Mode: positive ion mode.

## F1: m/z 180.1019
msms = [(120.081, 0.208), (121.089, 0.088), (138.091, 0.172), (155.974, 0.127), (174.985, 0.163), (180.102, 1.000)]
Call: Precursor loses C2H2O to 138.091, C2H4O2 to 120.081. Main product ions: 138.091 C8H12NO+, 120.081 C8H10N+. Likely formula C10H13NO2 ([M+H]+, ion C10H14NO2+). (p = 0.90). It comes off at 3.2 min.
Possible structures for C10H13NO2 [M+H]+ (probability): C=CCC1C(CO)=CN2C(=O)CC12, p=0.22; 1-acetyl-5,6,7,7a-tetrahydro-3H-indol-2-one, CC(=O)N1C(=O)CC2=CCCCC21, p=0.03; not listed, p=0.75

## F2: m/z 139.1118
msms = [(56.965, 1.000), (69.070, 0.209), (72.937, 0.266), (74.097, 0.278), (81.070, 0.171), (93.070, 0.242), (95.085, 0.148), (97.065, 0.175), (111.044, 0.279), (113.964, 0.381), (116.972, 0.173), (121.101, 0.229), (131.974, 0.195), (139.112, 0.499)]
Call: Precursor loses C3H6 to 97.065, C2H6O to 93.070. Assigned ions: 97.065 C6H9O+, 93.070 C7H9+, 81.070 C6H9+, 69.070 C5H9+. The ion is C9H15O+. Some main peaks are unassigned, so the spectrum may be mixed. It comes off at 3.4 min.

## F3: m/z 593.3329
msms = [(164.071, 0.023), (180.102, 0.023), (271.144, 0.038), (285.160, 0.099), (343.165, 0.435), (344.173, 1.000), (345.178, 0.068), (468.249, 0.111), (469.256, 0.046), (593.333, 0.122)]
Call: Main product ions: 468.249 C26H34N3O5+, 343.165 C19H23N2O4+, 285.160 C17H21N2O2+. Likely formula C33H44N4O6 ([M+H]+, ion C33H45N4O6+). Likely class: Tetrapyrroles and derivatives. (p = 0.74). It comes off at 3.8 min.
Possible structures for C33H44N4O6 [M+H]+ (probability): CCC1=C(C)C(Cc2[nH]c(C=C3N=C(CC4NC(=O)C(C)C4CC)C(C)=C3CCC(=O)O)c(CCC(=O)O)c2C)NC1=O (in silico), p=0.16; not listed, p=0.84

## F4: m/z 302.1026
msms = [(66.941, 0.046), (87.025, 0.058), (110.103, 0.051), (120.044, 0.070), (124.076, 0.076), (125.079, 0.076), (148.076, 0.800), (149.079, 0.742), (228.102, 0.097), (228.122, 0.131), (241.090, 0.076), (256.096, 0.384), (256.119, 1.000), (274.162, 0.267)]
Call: Tentative composition C16H16NO5+. A better scan would help confirm this. Some main peaks are unassigned, so the spectrum may be mixed. It comes off at 3.5 min.

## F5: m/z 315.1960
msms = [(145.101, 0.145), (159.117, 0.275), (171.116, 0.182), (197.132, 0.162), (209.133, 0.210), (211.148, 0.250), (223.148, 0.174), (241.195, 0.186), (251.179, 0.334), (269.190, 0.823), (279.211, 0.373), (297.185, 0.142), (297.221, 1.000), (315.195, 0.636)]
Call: Precursor loses H2O to 297.185, CH2O2 to 269.190, CH2O2 + H2O to 251.179, C2H2O3 to 241.195. Fragment formulas: 269.190 C19H25O+, 251.179 C19H23+. The ion is C20H27O3+. (p = 1.00). It comes off at 3.1 min.

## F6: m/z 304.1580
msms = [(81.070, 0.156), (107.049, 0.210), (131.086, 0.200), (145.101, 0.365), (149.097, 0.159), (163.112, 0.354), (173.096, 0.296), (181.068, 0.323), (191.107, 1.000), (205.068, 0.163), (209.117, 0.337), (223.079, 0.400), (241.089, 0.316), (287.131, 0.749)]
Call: Precursor loses NH3 to 287.131. The ion is C14H26NO4S+. A better scan would help confirm this. (p = 0.96). It comes off at 3.3 min.

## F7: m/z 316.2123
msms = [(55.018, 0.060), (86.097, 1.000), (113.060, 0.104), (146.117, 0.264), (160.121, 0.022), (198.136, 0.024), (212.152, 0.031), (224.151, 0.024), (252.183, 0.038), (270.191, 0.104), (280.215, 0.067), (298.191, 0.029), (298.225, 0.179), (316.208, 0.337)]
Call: Likely formula C16H29NO5 ([M+H]+, ion C16H30NO5+). A better scan would help confirm this. (p = 0.84). It comes off at 3.1 min.
Possible structures for C16H29NO5 [M+H]+ (probability): CC(C)CC(NC(=O)CCCCCCCCC(=O)O)C(=O)O (in silico), p=0.08; CCC(C)C(NC(=O)CCCCCCCCC(=O)O)C(=O)O (in silico), p=0.04; not listed, p=0.88

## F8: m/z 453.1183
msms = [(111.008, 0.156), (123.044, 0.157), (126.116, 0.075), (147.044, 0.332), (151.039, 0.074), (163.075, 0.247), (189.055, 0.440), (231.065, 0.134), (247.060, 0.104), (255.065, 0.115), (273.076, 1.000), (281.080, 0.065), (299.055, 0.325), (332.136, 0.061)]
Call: Fragment formulas: 299.055 C16H11O6+, 273.076 C15H13O5+, 189.055 C11H9O3+, 163.075 C10H11O2+, 147.044 C9H7O2+, 123.044 C7H7O2+. Tentative composition C24H21O9+. (p = 0.77). It comes off at 3.5 min.

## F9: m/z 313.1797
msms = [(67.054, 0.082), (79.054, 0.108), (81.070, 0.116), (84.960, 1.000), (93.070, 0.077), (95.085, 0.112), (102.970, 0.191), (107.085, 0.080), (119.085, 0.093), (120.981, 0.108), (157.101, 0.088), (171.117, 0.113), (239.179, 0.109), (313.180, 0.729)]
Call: Precursor loses C2H2O3 to 239.179. The ion is C20H25O3+. A better scan would help confirm this. Some main peaks are unassigned, so the spectrum may be mixed. It comes off at 3.7 min.

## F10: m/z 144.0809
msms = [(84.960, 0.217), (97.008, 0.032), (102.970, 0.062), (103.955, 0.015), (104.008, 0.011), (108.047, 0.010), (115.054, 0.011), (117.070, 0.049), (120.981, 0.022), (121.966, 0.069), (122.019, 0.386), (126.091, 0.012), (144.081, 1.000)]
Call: Precursor loses HCN to 117.070. The ion is C10H10N+. This ion alone may not settle the call. It comes off at 3.2 min.

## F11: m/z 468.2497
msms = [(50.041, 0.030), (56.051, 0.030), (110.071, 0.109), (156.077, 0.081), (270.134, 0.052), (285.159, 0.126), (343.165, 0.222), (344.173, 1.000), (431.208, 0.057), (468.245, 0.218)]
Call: Tentative composition C26H34N3O5+. This ion alone may not settle the call. (p = 0.52). It comes off at 3.6 min.

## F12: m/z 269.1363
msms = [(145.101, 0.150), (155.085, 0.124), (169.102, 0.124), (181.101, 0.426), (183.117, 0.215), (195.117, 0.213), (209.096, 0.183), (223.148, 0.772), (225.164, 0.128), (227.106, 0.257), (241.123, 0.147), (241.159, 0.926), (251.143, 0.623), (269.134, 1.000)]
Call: Probably not a sample metabolite as such: calcium adduct ion, CaC12H25N2S+. (p = 0.59). It comes off at 3.8 min.

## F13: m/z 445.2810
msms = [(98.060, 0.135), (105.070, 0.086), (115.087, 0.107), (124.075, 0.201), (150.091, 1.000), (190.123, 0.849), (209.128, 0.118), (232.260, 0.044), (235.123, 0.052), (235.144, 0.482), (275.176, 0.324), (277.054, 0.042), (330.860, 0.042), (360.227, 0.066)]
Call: Small ions: 150.091 C9H12NO+, 124.075 C7H10NO+, 98.060 C5H8NO+. Formula candidates: C24H37N4O4+ (score 0.61, explains 81%). The first would be C24H36N4O4 as [M+H]+. It comes off at 3.2 min.

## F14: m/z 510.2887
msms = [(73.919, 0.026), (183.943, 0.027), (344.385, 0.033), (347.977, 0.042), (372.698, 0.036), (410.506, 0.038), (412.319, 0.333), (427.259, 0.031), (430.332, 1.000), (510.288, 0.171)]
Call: Precursor loses SO3 to 430.332. Tentative composition C27H44NO6S+. Likely class: Steroids and steroid derivatives. (p = 0.84). It comes off at 3.3 min.

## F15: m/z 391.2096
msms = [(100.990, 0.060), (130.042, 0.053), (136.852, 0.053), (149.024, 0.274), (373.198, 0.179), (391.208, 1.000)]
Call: Precursor loses H2O to 373.198. Likely formula C20H32O6 ([M+Na]+, ion C20H32NaO6+). (p = 0.77). It comes off at 3.1 min.

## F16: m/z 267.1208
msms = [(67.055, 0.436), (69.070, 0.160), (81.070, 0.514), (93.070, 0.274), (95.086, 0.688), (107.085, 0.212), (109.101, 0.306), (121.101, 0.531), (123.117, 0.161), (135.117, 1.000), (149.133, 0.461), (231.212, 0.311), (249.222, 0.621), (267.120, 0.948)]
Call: Likely formula C12H20O5 ([M+Na]+, ion C12H20NaO5+). A better scan would help confirm this. (p = 0.83). It comes off at 3.4 min.

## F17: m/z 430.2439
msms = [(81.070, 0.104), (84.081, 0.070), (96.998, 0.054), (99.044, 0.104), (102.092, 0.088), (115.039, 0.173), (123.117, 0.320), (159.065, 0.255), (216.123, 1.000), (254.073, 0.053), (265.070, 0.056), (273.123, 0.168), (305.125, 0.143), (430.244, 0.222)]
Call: Fragment formulas: 216.123 C10H18NO4+, 159.065 C7H11O4+, 123.117 C9H15+, 115.039 C5H7O3+, 99.044 C5H7O2+, 81.070 C6H9+. [M+H]+ of C21H35NO8, probably COC(=O)CCC(=O)OCCN1C(C)(C)CC(OC(=O)CCC(=O)OC)CC1(C)C. (p = 0.75). It comes off at 3.2 min.
Possible structures for C21H35NO8 [M+H]+ (probability): COC(=O)CCC(=O)OCCN1C(C)(C)CC(OC(=O)CCC(=O)OC)CC1(C)C, p=0.75; not listed, p=0.25

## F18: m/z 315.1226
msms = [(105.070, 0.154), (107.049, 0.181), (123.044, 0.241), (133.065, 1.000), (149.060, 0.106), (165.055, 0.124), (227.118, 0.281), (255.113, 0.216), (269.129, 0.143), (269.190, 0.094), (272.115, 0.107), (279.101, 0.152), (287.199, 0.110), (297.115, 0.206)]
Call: Precursor loses 2 H2O to 279.101. Likely formula C18H18O5 ([M+H]+, ion C18H19O5+). A better scan would help confirm this. (p = 0.92). It comes off at 3.7 min.
Possible structures for C18H18O5 [M+H]+ (probability): 4-Hydroxyenterolactone, O=C1OCC(Cc2cccc(O)c2)C1Cc1ccc(O)c(O)c1, p=0.20; 4'-Hydroxyenterolactone, O=C1OCC(Cc2ccc(O)c(O)c2)C1Cc1cccc(O)c1, p=0.18; 5-Hydroxyenterolactone, O=C1OCC(Cc2cccc(O)c2)C1Cc1cc(O)cc(O)c1, p=0.06; 2'-Hydroxyenterolactone, O=C1OCC(Cc2cccc(O)c2O)C1Cc1cccc(O)c1, p=0.04; not listed, p=0.52

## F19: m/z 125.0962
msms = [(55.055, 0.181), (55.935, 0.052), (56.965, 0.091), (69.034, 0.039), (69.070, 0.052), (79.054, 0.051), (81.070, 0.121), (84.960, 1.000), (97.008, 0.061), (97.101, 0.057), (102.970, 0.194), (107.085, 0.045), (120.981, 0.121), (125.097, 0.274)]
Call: Peaks explained: 107.085 C8H11+, 97.101 C7H13+, 81.070 C6H9+, 79.054 C6H7+, 69.070 C5H9+, 55.055 C4H7+. Likely formula C8H12O ([M+H]+, ion C8H13O+). Some main peaks are unassigned, so the spectrum may be mixed. It comes off at 3.3 min.

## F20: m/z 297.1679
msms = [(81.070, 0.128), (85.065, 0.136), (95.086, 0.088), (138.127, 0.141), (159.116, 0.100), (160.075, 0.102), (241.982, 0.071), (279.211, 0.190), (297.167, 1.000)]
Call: Tentative composition C14H26NaO5+. This spectrum alone may not be enough to confirm it. It comes off at 3.3 min.

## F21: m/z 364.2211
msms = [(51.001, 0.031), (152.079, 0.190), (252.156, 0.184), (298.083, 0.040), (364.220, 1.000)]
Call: Fragment formulas: 252.156 C12H23NNaO3+, 152.079 C5H11N3NaO+. Tentative composition C17H31N3NaO4+. (p = 0.81). It comes off at 3.4 min.

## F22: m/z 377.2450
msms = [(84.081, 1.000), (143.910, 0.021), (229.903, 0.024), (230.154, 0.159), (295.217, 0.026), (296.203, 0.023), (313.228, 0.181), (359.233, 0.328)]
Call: Precursor loses CH2O2 + H2O to 313.228. Peaks explained: 359.233 C21H31N2O3+, 84.081 C5H10N+. Tentative composition C21H33N2O4+. (p = 0.76). It comes off at 3.8 min.

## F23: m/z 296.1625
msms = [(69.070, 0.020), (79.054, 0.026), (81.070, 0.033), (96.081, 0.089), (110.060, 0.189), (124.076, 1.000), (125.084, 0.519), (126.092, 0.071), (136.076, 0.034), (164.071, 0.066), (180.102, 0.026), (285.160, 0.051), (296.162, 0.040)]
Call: Formula candidates: C12H27NO5P+ (score 0.65, explains 83%). The first would be C12H26NO5P as [M+H]+. If C12H27NO5P+: fragment formulas: 164.071 C9H10NO2+, 126.092 C7H12NO+, 124.076 C7H10NO+, 110.060 C6H8NO+, 96.081 C6H10N+. It comes off at 3.9 min.

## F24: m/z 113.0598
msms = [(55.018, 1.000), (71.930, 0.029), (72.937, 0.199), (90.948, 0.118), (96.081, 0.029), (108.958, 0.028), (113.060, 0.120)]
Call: The ion is C6H9O2+. A better scan would help confirm this. (p = 0.97). It comes off at 3.6 min.
Possible structures for C6H10O3 [M+H-H2O]+ (probability): 2-hydroxypropyl prop-2-enoate, C=CC(=O)OCC(C)O, p=0.08; 3-hydroxypropyl prop-2-enoate, C=CC(=O)OCCCO, p=0.03; not listed, p=0.89

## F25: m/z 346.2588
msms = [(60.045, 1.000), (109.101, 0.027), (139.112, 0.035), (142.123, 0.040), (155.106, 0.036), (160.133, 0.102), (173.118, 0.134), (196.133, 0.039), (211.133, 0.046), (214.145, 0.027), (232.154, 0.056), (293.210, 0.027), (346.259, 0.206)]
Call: Tentative composition C18H36NO5+. A better scan would help confirm this. (p = 0.82). It comes off at 3.8 min.

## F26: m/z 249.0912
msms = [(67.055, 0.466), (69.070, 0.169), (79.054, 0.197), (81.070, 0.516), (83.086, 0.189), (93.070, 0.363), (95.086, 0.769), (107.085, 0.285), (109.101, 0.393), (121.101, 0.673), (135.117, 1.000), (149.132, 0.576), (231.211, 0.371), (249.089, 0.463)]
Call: The ion is C17H13O2+. A better scan would help confirm this. It comes off at 3.4 min.

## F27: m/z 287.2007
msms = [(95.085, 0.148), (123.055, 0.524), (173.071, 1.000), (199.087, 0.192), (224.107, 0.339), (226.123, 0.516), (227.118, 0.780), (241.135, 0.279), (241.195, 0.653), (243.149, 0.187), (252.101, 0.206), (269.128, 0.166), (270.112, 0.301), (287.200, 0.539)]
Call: Precursor loses CH2O2 to 241.195. The ion is C19H27O2+. A better scan would help confirm this. Some main peaks are unassigned, so the spectrum may be mixed. It comes off at 3.7 min.

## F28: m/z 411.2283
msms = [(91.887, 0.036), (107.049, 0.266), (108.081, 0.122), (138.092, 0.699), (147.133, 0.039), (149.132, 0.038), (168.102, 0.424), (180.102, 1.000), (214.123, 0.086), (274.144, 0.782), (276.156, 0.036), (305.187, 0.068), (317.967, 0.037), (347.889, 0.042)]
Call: Main product ions: 274.144 C16H20NO3+, 180.102 C10H14NO2+. Likely formula C24H30N2O4 ([M+H]+, ion C24H31N2O4+). (p = 0.88). It comes off at 3.1 min.

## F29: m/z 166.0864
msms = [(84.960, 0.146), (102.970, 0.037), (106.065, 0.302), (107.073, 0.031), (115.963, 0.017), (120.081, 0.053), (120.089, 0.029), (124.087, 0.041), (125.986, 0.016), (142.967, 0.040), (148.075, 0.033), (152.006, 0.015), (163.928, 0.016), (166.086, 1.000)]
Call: Precursor loses CH2O2 to 120.081, C2H4O2 to 106.065. Likely formula C9H11NO2 ([M+H]+, ion C9H12NO2+). A better scan would help confirm this. (p = 0.78). It comes off at 3.5 min.
Possible structures for C9H11NO2 [M+H]+ (probability): 3-(4-Aminophenyl)propionic acid, Nc1ccc(CCC(=O)O)cc1, p=0.39; not listed, p=0.61

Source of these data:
Source given for the study: environmental samples
Mass spectrometer: Q Exactive
This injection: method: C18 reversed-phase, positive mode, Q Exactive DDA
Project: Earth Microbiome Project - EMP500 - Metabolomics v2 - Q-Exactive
